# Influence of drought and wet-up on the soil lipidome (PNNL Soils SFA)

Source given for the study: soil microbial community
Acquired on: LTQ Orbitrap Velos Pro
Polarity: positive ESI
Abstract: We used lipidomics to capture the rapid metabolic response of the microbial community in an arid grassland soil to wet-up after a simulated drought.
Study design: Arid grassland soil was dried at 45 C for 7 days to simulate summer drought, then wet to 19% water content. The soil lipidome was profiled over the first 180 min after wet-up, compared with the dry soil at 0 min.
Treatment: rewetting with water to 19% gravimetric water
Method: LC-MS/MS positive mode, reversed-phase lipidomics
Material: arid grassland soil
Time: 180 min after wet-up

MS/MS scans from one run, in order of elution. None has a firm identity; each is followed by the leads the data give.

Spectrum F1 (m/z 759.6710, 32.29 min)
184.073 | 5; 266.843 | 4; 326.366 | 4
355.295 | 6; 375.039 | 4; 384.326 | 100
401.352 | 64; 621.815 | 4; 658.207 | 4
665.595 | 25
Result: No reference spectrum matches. Formula candidates: C44H92N2O5P+ (score 0.18, explains 62%).

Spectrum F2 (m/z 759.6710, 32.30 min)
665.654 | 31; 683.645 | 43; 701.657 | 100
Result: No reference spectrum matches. Formula candidates: C44H92N2O5P+ (score 0.14, explains 90%).

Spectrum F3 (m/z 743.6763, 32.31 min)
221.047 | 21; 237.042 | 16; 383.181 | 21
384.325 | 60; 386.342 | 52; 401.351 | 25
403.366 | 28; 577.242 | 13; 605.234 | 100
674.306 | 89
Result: Ion formula probably C49H88N2NaO+. A better scan would help confirm this.

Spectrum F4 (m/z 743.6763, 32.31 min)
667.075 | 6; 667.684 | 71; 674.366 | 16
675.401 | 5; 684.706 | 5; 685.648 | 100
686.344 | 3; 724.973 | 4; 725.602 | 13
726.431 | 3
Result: Ion formula probably C49H88N2NaO+. A better scan would help confirm this.
Peak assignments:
685.648 C47H84NNa+•

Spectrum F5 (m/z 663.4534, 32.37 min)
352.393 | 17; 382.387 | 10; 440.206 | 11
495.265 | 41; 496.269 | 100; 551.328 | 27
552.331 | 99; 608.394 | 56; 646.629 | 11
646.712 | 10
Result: Composition C42H64O4P+; not identified further.

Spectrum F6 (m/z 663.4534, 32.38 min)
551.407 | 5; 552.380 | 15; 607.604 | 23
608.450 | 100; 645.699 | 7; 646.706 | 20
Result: Composition C42H64O4P+; not identified further. A better scan would help confirm this. Much of the strong signal is not assigned to this ion.

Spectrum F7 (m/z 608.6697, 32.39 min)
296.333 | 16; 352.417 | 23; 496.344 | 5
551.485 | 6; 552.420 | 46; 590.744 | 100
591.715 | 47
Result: Likely inorganic or metal-containing ion.

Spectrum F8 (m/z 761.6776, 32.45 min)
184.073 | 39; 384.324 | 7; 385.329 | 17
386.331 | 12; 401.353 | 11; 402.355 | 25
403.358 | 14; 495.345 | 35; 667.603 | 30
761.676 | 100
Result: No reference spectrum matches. No formula scored well.

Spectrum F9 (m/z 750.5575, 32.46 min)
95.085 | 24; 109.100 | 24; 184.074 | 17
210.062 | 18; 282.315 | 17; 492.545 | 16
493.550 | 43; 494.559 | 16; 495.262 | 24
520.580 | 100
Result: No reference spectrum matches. No formula scored well. Fragments with one fitting formula: 109.100 C8H13+, 95.085 C7H11+.

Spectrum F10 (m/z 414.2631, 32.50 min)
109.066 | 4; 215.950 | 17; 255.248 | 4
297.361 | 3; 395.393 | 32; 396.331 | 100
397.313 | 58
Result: Composition C25H36NO4+; not identified further. A better scan would help confirm this. Much of the strong signal is not assigned to this ion.

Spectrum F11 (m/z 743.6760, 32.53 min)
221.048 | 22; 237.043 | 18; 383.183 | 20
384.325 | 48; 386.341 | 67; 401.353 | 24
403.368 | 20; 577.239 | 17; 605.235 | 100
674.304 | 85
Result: Ion formula probably C49H88N2NaO+. A better scan would help confirm this.

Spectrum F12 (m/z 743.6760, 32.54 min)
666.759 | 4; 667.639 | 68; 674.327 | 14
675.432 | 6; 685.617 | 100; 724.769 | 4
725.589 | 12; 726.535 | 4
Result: Ion formula probably C49H88N2NaO+. A better scan would help confirm this.

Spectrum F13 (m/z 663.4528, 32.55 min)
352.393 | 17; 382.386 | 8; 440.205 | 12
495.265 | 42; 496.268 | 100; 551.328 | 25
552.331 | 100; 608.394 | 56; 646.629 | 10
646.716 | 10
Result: Composition C42H64O4P+; not identified further.

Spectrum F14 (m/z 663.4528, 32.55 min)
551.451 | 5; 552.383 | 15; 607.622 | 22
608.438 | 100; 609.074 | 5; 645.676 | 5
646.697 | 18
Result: Composition C42H64O4P+; not identified further. A better scan would help confirm this.

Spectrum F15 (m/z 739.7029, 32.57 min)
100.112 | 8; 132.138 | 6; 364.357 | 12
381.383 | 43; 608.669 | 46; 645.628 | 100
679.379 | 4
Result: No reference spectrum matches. Formula candidates: C49H91N2O2+ (score 0.45, explains 83%). Fragments with one fitting formula: 132.138 C7H18NO+, 100.112 C6H14N+.

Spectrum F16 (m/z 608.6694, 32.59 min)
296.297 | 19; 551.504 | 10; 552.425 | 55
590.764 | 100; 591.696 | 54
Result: Likely inorganic or metal-containing ion. A better scan would help confirm this.

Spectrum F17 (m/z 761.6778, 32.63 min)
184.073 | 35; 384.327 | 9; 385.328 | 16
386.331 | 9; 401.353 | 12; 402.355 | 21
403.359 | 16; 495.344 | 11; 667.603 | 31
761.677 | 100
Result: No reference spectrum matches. No formula scored well.

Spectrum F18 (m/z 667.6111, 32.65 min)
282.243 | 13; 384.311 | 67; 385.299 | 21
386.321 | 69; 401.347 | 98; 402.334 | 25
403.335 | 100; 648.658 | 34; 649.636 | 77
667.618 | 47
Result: Ion formula probably C44H79N2O2+. A better scan would help confirm this.

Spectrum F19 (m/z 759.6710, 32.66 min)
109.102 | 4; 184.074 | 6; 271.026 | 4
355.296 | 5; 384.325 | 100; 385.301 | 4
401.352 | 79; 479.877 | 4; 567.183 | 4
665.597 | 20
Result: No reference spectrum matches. Formula candidates: C44H92N2O5P+ (score 0.13, explains 60%).

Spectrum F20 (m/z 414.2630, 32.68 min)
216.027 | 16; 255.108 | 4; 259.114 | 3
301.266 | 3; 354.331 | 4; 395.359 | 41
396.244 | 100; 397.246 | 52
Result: Composition C25H36NO4+; not identified further. A better scan would help confirm this. Much of the strong signal is not assigned to this ion.

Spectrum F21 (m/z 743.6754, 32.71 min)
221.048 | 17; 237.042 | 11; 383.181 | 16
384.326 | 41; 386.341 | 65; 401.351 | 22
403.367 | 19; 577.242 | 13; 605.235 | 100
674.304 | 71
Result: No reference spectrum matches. No formula scored well.

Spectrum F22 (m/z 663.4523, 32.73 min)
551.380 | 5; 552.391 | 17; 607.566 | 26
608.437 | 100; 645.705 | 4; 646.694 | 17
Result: Composition C42H64O4P+; not identified further. A better scan would help confirm this.

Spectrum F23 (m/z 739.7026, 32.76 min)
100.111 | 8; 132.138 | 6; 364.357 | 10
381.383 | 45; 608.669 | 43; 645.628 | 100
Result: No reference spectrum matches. Formula candidates: C49H91N2O2+ (score 0.40, explains 86%). Fragments with one fitting formula: 132.138 C7H18NO+, 100.111 C6H14N+.

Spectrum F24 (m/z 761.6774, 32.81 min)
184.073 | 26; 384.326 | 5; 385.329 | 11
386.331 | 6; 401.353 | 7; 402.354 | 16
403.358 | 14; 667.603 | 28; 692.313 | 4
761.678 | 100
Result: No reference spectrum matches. No formula scored well.

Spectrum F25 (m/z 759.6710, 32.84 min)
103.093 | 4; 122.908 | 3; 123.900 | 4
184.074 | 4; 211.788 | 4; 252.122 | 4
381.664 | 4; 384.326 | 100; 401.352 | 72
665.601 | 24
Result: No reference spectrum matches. Formula candidates: C44H92N2O5P+ (score 0.13, explains 48%).

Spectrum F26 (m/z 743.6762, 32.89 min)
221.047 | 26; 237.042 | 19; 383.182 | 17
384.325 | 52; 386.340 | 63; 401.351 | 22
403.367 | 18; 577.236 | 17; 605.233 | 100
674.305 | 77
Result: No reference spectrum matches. No formula scored well.

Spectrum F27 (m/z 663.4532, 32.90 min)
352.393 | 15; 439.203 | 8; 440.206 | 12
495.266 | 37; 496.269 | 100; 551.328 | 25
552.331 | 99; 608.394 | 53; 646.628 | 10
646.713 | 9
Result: Composition C42H64O4P+; not identified further.

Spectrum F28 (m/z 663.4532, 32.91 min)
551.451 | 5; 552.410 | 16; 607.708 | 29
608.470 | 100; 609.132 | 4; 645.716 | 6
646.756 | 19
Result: Composition C42H64O4P+; not identified further. A better scan would help confirm this. Much of the strong signal is not assigned to this ion.

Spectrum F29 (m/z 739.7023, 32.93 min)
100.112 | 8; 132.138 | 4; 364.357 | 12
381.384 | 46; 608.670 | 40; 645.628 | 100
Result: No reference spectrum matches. Formula candidates: C49H91N2O2+ (score 0.46, explains 83%). Fragments with one fitting formula: 100.112 C6H14N+.

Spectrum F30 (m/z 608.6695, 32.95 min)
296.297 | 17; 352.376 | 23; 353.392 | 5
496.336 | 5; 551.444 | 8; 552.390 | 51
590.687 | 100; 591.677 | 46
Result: Likely inorganic or metal-containing ion. A better scan would help confirm this.

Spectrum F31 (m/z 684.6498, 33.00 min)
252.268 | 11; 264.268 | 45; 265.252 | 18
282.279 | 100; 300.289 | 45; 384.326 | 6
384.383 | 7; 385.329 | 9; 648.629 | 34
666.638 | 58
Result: A weak lead: Cer 42:0;O4, C42H85NO5, [M+H]+.
Peak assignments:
666.638 C42H84NO4+ loss of H2O
648.629 C42H82NO3+ loss of 2 H2O
385.329 C23H45O4+
384.383 C24H50NO2+
300.289 C18H38NO2+
282.279 C18H36NO+
265.252 C18H33O+
264.268 C18H34N+
252.268 C17H34N+

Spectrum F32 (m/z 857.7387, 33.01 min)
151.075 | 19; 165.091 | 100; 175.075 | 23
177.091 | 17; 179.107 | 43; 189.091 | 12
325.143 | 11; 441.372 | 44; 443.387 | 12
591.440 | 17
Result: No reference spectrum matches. No formula scored well. Fragments with one fitting formula: 165.091 C10H13O2+, 151.075 C9H11O2+.

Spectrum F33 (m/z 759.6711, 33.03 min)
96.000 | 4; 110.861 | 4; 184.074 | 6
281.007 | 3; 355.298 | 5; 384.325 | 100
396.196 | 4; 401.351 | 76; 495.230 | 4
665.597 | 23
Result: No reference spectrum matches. Formula candidates: C44H92N2O5P+ (score 0.25, explains 63%).

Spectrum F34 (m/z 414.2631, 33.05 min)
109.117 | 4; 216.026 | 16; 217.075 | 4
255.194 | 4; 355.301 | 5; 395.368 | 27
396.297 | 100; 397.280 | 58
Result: Composition C25H36NO4+; not identified further. A better scan would help confirm this. Much of the strong signal is not assigned to this ion.
